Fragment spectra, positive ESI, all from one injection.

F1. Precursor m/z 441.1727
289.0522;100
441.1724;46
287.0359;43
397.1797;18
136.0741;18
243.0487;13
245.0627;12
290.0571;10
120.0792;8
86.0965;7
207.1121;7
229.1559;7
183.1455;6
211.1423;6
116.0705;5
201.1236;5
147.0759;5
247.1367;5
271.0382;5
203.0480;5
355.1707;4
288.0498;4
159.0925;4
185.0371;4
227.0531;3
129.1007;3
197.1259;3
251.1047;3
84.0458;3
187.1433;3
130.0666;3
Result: Fragments with one fitting formula: 116.0705 C5H10NO2+, 86.0965 C5H12N+. RT 233 s.

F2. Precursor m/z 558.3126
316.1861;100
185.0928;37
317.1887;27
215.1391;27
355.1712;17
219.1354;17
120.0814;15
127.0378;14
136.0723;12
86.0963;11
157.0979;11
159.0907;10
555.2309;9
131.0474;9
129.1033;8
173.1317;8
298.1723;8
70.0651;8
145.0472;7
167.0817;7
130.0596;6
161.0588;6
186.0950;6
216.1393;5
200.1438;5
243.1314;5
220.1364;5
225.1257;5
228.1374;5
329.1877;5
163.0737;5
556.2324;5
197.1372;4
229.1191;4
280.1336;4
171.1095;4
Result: Main product ions: 355.1712 C13H27N2O9+, 316.1861 C14H26N3O5+, 215.1391 C10H19N2O3+, 159.0907 C10H11N2+, 120.0814 C8H10N+, 86.0963 C5H12N+. Ion formula probably C25H44N5O9+. RT 235 s.

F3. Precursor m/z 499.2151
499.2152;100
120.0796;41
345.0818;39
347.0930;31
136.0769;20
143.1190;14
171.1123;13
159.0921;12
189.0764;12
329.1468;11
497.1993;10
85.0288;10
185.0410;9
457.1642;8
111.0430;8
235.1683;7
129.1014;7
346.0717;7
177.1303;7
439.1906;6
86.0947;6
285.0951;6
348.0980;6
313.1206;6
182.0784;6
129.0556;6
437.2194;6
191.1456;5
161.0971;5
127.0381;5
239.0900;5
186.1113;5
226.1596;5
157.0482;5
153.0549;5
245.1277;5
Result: Fragments with one fitting formula: 153.0549 C8H9O3+, 85.0288 C4H5O2+. RT 238 s.

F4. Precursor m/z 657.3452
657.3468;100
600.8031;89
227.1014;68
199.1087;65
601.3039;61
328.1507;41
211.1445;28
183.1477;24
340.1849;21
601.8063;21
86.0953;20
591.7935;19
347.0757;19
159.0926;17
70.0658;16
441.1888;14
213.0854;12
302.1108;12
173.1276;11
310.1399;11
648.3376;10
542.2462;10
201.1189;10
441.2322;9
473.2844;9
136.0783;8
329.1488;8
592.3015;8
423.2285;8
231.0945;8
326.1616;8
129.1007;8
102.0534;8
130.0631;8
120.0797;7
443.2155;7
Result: Fragments with one fitting formula: 120.0797 C8H10N+, 70.0658 C4H8N+. Commonly read as 70.0658 (proline immonium), though other structures fit. RT 239 s.

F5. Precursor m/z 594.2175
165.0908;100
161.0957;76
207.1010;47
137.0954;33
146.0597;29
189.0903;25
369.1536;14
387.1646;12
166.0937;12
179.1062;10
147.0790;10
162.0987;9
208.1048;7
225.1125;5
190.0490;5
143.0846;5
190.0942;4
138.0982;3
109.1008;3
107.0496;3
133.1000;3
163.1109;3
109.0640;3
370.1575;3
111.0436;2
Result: Fragments: 165.0908 C10H13O2+, 161.0957 C11H13O+. Likely CC(=CC=CCC(C)C(O)CC(=O)O)C(=O)OCC1OC(OC2(C(=O)O)CC(=O)Nc3ccccc32)C(O)C(O)C1O or a close isomer (C28H35NO13, [M+H]+). RT 241 s.
Possible structures for C28H35NO13 [M+H]+ (probability): CC(=CC=CCC(C)C(O)CC(=O)O)C(=O)OCC1OC(OC2(C(=O)O)CC(=O)Nc3ccccc32)C(O)C(O)C1O (0.74); something else (0.26)

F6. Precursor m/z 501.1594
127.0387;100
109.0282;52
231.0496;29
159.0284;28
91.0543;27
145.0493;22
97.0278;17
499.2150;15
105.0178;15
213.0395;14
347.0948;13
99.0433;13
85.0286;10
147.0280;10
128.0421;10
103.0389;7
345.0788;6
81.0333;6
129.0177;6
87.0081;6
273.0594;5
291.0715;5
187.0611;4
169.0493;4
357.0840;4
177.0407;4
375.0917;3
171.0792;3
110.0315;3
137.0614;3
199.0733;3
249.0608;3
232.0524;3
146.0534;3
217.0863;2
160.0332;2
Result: Peaks explained: 231.0496 C9H11O7+, 127.0387 C6H7O3+, 109.0282 C6H5O2+. Ion C22H29O13+, likely [M+H]+ of C22H28O13; structure open. RT 242 s.

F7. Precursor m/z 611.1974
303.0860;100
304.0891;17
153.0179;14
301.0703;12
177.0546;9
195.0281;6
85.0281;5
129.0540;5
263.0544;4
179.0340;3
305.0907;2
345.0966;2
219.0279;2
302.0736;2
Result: Fragment formulas: 303.0860 C16H15O6+, 301.0703 C16H13O6+, 177.0546 C10H9O3+, 153.0179 C7H5O4+. [M+H]+ of C28H34O15; a weak lead is Hesperidin, COc1ccc(C2CC(=O)c3c(O)cc(OC4OC(COC5OC(C)C(O)C(O)C5O)C(O)C(O)C4O)cc3O2)cc1O or something close to it. RT 244 s.
Possible structures for C28H34O15 [M+H]+ (probability): Hesperidin, COc1ccc(C2CC(=O)c3c(O)cc(OC4OC(COC5OC(C)C(O)C(O)C5O)C(O)C(O)C4O)cc3O2)cc1O (0.52); Neohesperidin, COc1ccc(C2CC(=O)c3c(O)cc(OC4OC(CO)C(O)C(O)C4OC4OC(C)C(O)C(O)C4O)cc3O2)cc1O (0.15); something else (0.33)

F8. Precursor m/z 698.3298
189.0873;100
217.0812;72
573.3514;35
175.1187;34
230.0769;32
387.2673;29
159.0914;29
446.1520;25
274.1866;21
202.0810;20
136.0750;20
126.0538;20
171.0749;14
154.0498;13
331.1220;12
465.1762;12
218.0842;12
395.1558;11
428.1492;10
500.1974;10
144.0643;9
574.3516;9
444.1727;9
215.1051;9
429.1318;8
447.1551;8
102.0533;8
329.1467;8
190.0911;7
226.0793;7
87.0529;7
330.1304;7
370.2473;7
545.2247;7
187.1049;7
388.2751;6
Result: Fragments with one fitting formula: 159.0914 C10H11N2+, 154.0498 C7H8NO3+. Commonly read as 159.0914 (tryptophan immonium), though other structures fit. RT 249 s.

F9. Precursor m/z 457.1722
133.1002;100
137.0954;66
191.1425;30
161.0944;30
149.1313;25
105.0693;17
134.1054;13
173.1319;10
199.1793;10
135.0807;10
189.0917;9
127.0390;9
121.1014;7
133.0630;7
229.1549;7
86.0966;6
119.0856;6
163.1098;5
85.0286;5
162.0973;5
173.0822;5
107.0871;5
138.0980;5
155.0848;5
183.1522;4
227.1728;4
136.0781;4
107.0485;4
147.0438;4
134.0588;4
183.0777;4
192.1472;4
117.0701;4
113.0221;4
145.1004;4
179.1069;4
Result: Fragments with one fitting formula: 173.1319 C13H17+, 149.1313 C11H17+, 135.0807 C9H11O+, 133.1002 C10H13+, 127.0390 C6H7O3+, 121.1014 C9H13+, 105.0693 C8H9+, 86.0966 C5H12N+. Ranked ion formulas (unconfirmed): C22H25N4O7+ (93% of fragment height). RT 252 s.

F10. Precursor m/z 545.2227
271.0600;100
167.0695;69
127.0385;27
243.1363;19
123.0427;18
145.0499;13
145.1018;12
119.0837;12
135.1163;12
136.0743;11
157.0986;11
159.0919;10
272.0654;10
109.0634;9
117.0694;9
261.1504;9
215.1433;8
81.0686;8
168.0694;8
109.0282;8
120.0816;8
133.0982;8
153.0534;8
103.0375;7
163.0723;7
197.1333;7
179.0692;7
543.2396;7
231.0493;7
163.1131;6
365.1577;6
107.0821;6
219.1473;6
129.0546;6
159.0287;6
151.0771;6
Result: Fragments with one fitting formula: 135.1163 C10H15+, 129.0546 C6H9O3+, 117.0694 C9H9+. RT 253 s.

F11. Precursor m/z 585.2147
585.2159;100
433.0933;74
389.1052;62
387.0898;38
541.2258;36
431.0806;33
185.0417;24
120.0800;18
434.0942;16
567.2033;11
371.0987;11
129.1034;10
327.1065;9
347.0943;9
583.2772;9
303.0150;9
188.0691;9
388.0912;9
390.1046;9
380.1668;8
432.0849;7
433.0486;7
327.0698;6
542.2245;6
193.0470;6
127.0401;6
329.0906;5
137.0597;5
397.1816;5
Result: Neutral losses: H2O to 567.2033, CO2 to 541.2258. Fragments with one fitting formula: 120.0800 C8H10N+. Commonly read as 120.0800 (phenylalanine immonium), though other structures fit. RT 253 s.

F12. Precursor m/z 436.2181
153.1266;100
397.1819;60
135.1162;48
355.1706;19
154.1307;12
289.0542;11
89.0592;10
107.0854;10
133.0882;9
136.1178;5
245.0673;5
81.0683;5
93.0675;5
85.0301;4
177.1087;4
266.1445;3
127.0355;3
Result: Peaks explained: 153.1266 C10H17O+, 135.1162 C10H15+, 107.0854 C8H11+, 89.0592 C4H9O2+. Ion C19H34NO10+, likely [M+NH4]+ of C19H30O10; structure open. RT 256 s.

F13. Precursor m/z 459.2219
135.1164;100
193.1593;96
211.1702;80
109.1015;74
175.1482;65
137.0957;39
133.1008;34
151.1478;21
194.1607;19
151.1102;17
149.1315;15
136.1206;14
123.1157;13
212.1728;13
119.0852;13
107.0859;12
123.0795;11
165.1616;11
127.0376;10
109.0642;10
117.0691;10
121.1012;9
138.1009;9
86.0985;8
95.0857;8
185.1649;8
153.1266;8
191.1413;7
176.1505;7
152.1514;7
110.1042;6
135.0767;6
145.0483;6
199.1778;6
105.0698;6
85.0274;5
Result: Neutral losses: C12H20O10 to 135.1164. Peaks explained: 193.1593 C13H21O+, 135.1164 C10H15+, 109.1015 C8H13+. [M+H]+ of C22H34O10; a weak lead is CC1=CC(=O)CC(C)(C)C1CCC(C)OC1OC(COC(=O)CC(=O)O)C(O)C(O)C1O or something close to it. Class: Fatty Acyls. RT 258 s.
Possible structures for C22H34O10 [M+H]+ (probability): CC1=CC(=O)CC(C)(C)C1CCC(C)OC1OC(COC(=O)CC(=O)O)C(O)C(O)C1O (0.67); something else (0.33)

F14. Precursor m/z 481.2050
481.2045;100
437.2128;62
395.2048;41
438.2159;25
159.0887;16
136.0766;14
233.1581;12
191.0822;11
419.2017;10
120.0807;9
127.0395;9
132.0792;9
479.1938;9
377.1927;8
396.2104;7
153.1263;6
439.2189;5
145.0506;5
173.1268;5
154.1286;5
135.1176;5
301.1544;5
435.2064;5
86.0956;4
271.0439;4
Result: Neutral losses: CO2 to 437.2128, C3H2O3 to 395.2048. Fragments with one fitting formula: 127.0395 C6H7O3+, 120.0807 C8H10N+, 86.0956 C5H12N+. RT 258 s.

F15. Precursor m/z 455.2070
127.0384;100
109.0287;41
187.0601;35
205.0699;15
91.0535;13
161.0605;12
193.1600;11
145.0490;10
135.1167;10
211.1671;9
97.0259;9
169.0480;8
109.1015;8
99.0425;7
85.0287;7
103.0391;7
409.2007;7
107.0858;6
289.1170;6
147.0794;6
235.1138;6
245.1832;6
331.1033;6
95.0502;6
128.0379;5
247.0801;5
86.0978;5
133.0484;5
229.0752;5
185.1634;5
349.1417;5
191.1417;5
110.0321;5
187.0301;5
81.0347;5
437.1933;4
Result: Main product ions: 205.0699 C8H13O6+, 187.0601 C8H11O5+, 145.0490 C6H9O4+, 127.0384 C6H7O3+, 109.0287 C6H5O2+, 91.0535 C7H7+. Ion formula probably C26H31O7+. RT 264 s.

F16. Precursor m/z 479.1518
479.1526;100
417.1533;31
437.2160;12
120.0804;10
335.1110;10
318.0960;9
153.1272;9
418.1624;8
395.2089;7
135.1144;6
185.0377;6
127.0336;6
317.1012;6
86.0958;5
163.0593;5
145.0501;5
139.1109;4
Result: Fragments with one fitting formula: 153.1272 C10H17O+, 120.0804 C8H10N+, 86.0958 C5H12N+. Commonly read as 120.0804 (phenylalanine immonium), 86.0958 (leucine or isoleucine immonium), though other structures fit. RT 264 s.

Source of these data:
Source given for the study: food metagenome
Instrument: maXis
Preparation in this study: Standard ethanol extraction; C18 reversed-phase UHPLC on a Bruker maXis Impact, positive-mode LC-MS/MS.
Material: homemade fig jam
Method: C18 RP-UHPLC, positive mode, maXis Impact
Extract: ethanol
Study: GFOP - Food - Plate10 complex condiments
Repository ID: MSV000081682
